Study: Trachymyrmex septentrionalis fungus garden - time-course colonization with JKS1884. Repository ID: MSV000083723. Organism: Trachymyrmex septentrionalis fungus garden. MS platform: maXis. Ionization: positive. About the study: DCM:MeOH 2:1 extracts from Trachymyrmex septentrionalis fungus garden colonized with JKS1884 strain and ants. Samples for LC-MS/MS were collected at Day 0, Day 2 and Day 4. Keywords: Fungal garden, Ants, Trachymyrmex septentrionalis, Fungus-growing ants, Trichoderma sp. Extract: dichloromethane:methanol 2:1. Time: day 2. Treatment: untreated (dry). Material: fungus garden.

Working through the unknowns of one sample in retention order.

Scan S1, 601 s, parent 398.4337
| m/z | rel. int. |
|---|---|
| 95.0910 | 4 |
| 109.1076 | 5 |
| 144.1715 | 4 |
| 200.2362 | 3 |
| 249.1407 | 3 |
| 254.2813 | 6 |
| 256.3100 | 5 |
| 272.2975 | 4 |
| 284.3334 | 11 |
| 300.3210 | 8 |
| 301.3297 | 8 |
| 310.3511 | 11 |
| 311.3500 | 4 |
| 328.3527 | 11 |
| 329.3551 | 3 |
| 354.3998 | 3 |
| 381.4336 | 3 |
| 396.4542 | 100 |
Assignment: Best ion formula, uncertain: C26H56NO+. This scan alone may not settle the call. Much of the strong signal is not assigned to this ion.

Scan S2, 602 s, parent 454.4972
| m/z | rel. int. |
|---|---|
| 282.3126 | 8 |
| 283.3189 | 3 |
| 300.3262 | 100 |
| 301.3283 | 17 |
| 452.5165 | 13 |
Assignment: Best ion formula, uncertain: C30H64NO+.
Peak assignments: 300.3262 C19H42NO+

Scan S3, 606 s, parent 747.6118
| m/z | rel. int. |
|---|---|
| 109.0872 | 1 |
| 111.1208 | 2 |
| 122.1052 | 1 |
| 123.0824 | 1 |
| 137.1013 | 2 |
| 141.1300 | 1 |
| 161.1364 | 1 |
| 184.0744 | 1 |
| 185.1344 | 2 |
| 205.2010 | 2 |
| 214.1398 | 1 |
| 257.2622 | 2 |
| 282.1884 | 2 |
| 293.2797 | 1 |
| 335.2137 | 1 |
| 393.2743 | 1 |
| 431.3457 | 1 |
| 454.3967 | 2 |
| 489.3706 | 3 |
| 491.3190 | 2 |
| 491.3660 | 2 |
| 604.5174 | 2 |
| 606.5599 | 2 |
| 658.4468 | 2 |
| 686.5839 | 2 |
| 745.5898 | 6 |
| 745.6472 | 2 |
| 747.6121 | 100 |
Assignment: Best ion formula, uncertain: C44H84NaO7+. Another ion of the same compound would help confirm this.

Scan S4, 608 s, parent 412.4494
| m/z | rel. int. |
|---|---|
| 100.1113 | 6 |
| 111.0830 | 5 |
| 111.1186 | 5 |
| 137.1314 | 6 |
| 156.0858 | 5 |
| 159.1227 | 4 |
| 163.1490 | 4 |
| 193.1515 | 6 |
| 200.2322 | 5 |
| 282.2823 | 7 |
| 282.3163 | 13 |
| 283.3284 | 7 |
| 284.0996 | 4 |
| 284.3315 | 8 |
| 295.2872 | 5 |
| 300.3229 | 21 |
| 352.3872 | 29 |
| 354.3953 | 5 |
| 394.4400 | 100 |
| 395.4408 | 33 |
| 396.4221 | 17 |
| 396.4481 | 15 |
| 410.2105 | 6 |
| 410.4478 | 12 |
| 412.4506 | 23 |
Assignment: The ion is C27H58NO+. This scan alone may not settle the call.

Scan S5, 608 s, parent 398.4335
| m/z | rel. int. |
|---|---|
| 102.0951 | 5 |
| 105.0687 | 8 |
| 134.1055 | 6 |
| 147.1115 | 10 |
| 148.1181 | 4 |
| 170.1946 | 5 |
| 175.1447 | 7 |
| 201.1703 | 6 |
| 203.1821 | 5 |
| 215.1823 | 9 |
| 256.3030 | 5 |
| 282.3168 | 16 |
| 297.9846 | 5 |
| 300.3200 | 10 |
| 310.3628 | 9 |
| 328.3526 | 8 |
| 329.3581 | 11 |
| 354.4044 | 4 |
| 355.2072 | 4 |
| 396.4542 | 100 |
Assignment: Best ion formula, uncertain: C26H56NO+. This scan alone may not settle the call. Much of the strong signal is not assigned to this ion.

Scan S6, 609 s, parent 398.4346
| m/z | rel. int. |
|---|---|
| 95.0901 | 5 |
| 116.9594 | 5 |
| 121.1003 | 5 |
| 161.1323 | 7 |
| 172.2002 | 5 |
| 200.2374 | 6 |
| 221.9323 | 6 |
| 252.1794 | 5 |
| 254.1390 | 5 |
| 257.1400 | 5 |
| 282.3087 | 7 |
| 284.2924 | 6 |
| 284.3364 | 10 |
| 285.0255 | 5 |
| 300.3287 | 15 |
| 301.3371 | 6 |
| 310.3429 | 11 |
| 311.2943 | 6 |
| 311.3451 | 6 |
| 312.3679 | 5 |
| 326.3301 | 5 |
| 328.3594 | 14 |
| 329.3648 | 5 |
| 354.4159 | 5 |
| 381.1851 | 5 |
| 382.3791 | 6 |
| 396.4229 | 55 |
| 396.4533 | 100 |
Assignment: Best ion formula, uncertain: C26H56NO+. This scan alone may not settle the call.

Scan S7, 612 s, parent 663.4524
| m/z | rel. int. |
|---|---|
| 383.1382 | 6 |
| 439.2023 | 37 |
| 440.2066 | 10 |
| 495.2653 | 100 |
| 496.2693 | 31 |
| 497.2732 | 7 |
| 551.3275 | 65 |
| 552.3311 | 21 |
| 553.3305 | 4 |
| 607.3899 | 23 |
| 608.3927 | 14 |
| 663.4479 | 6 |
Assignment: Best ion formula, uncertain: C42H64O4P+. Another ion of the same compound would help confirm this.

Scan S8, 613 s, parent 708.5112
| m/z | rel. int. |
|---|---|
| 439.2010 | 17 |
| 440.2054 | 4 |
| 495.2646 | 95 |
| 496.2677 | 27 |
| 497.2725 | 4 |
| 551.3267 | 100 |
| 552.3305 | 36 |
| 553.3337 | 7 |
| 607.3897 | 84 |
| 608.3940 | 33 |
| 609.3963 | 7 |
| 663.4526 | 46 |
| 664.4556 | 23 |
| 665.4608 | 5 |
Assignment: Ranked ion formulas (unconfirmed): C37H75NO9P+ (87% of fragment height).

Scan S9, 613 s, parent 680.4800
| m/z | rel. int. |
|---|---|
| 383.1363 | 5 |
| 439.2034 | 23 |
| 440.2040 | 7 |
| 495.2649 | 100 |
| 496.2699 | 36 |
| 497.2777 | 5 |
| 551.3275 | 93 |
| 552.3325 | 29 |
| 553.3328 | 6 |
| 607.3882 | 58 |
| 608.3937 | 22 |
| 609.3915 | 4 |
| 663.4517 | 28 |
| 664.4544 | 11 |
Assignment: The ion is C42H67NO4P+. This scan alone may not settle the call.

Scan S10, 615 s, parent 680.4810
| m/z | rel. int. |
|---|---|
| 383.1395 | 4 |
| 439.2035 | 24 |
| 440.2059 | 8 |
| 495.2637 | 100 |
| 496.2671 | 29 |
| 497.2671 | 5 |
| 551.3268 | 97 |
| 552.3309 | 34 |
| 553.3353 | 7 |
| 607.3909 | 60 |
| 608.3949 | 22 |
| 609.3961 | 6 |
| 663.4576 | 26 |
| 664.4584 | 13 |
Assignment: The ion is C42H67NO4P+. This scan alone may not settle the call.

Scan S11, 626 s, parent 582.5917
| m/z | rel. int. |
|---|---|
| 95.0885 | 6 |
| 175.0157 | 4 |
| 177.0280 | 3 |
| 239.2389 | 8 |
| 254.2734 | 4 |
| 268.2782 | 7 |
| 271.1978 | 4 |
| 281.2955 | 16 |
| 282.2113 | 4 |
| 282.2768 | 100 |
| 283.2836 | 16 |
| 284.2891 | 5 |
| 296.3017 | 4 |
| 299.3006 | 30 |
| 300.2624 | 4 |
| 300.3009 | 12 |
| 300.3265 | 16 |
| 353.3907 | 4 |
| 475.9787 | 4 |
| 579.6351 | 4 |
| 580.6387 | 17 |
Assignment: Best ion formula, uncertain: C36H76N3O2+. This scan alone may not settle the call.

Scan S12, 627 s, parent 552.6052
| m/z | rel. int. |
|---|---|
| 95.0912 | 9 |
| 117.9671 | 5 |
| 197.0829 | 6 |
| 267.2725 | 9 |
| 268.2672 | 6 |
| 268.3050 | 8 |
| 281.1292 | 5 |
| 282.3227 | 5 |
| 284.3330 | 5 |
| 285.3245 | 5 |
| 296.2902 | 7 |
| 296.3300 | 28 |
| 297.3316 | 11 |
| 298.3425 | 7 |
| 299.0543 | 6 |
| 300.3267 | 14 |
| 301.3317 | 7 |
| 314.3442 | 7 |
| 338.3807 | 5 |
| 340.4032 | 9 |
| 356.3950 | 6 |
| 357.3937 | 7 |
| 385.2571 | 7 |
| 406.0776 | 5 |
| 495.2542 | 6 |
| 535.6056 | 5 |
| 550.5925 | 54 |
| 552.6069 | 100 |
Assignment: Best ion formula, uncertain: C37H78NO+.

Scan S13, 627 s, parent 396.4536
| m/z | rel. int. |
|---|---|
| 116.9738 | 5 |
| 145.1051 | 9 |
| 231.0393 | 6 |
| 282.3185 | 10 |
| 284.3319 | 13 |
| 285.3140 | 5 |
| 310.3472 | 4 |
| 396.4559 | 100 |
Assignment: Best ion formula, uncertain: C27H58N+. This scan alone may not settle the call.
Ranked candidates: 0.30 trioctyl(propyl)azanium, CCCCCCCC[N+](CCC)(CCCCCCCC)CCCCCCCC as [M]+; 0.03 N-(2-ethylhexyl)-N-(3,5,5-trimethylhexyl)decan-1-amine, CCCCCCCCCCN(CCC(C)CC(C)(C)C)CC(CC)CCCC as [M+H]+; 0.67 not listed
Peak assignments: 282.3185 C19H40N+; 284.3319 C19H42N+; 310.3472 C21H44N+ (C6H14 lost); 396.4559 precursor

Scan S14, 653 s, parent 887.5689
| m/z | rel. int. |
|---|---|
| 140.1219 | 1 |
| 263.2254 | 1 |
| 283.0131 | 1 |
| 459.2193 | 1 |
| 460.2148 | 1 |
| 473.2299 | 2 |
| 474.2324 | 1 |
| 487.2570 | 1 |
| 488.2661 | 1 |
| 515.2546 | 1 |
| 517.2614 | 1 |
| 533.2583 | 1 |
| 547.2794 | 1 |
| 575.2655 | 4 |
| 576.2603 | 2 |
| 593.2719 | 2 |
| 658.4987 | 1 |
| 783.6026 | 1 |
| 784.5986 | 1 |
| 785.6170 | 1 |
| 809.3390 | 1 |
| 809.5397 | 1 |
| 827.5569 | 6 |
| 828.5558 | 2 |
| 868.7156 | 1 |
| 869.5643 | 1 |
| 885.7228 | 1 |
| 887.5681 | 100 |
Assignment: Precursor loses H2O to 869.5643, C2H4O2 to 827.5569.

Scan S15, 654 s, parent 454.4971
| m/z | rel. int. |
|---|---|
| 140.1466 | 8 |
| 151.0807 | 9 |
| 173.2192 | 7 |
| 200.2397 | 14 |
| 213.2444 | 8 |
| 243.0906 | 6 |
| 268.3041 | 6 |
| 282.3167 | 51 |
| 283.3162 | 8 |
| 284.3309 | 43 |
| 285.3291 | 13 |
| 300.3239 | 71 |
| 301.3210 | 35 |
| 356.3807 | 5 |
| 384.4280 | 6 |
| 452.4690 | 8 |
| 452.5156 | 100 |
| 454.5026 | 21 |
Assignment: The ion is C30H64NO+. This scan alone may not settle the call.

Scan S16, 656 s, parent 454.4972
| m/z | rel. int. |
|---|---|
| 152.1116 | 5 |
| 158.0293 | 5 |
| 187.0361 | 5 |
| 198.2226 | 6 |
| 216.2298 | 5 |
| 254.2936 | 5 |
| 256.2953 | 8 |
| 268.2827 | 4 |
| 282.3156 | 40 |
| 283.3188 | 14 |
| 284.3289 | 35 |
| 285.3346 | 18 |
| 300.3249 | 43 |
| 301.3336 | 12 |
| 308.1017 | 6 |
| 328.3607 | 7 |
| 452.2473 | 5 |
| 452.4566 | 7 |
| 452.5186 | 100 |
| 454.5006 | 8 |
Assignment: The ion is C30H64NO+. This scan alone may not settle the call.

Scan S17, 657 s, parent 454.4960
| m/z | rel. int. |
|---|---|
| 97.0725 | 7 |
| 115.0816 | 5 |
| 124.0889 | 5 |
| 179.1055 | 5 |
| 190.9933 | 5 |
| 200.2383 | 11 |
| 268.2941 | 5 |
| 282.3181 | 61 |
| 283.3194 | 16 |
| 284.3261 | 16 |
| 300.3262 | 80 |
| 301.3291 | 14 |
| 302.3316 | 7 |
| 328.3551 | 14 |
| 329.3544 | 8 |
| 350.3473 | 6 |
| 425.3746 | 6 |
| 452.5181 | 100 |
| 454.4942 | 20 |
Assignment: The ion is C30H64NO+. This scan alone may not settle the call.

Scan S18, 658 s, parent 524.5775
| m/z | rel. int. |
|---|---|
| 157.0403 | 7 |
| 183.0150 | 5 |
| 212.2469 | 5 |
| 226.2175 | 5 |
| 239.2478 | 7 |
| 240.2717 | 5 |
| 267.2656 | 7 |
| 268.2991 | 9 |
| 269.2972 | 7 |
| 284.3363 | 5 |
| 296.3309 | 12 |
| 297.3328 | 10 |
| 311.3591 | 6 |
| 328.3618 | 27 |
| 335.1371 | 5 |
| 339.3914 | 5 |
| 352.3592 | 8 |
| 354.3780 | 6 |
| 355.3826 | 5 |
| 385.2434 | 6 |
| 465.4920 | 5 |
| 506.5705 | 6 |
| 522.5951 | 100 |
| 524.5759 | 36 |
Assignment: Best ion formula, uncertain: C35H74NO+. This scan alone may not settle the call. Much of the strong signal is not assigned to this ion.

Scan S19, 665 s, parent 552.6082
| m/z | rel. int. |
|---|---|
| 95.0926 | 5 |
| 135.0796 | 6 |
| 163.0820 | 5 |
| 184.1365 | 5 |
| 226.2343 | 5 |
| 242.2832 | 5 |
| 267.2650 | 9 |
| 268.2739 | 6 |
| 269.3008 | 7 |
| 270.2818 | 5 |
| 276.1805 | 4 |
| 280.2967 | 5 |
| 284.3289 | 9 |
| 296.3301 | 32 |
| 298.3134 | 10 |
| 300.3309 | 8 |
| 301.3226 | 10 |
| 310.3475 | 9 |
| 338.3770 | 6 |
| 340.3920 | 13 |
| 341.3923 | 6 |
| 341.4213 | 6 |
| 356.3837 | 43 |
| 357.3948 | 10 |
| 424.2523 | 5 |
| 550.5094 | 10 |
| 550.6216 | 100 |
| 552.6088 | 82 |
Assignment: Best ion formula, uncertain: C37H78NO+. This scan alone may not settle the call.
